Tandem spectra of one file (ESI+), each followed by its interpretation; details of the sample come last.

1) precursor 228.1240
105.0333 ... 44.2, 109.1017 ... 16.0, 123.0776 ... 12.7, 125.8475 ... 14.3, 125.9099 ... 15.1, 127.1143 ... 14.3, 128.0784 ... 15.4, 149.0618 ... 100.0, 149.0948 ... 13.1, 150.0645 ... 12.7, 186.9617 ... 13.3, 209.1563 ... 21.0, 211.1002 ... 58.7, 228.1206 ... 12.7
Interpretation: Tentative composition C11H18NO4+. Much of the strong signal is not assigned to this ion. Retention time: 2.8 min.

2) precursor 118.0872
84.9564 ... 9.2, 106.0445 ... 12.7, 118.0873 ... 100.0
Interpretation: Tentative composition C5H12NO2+. A better scan would help confirm this. Retention time: 2.8 min.

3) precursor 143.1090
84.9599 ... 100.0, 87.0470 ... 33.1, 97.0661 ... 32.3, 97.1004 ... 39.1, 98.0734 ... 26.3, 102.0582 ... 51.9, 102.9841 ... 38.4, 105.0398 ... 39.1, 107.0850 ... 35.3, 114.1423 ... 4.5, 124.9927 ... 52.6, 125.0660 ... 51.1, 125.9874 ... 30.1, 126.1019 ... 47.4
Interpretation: Losses from the precursor: C2H6O to 97.0661, C4H8 to 87.0470. Retention time: 2.8 min.

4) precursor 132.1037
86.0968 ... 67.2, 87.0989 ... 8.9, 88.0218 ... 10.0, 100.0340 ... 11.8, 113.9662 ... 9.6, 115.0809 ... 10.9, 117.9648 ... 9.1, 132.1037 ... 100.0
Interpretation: Losses from the precursor: CH2O2 to 86.0968. Fragments with one fitting formula: 86.0968 C5H12N+. Retention time: 2.9 min.

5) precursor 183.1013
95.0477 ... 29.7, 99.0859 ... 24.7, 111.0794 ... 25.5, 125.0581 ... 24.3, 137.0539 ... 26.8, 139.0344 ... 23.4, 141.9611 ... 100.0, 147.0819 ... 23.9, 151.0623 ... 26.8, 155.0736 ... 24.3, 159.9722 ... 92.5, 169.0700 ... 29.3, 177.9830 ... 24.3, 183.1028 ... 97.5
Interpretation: No confident match or formula. Retention time: 2.9 min.

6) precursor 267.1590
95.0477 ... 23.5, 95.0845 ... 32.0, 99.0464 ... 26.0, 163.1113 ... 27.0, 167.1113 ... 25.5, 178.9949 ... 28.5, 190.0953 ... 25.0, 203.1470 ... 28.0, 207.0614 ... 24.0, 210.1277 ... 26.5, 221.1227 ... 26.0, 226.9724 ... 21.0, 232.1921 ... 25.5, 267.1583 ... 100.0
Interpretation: The ion is C15H23O4+. A better scan would help confirm this. Much of the strong signal is not assigned to this ion. Retention time: 2.9 min.

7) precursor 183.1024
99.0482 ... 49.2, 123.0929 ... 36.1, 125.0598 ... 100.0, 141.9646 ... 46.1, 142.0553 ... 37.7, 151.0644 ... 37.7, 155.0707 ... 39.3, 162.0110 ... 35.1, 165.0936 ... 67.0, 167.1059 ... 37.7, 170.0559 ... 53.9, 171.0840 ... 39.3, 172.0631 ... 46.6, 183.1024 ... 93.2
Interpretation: Losses from the precursor: C2H4 to 155.0707. Fragments with one fitting formula: 125.0598 C7H9O2+. Retention time: 2.9 min.

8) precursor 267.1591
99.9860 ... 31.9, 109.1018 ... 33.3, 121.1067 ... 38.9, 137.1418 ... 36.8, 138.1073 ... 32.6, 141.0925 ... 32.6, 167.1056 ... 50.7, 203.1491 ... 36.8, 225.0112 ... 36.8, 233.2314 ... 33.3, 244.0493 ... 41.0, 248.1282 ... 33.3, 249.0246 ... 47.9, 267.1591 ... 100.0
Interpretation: Tentative composition C15H23O4+. Much of the strong signal is not assigned to this ion. Retention time: 3.1 min.

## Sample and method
Species: Homo sapiens
MS platform: maXis
Preparation in this study: Swab samples analyzed by LC-MS on a C18 column in positive mode, maXis instrument.
Method: C18 column, positive mode, maXis
Material: skin swab, foot
Study: Surferbiome London
Keywords: surferbiome, american gut
Repository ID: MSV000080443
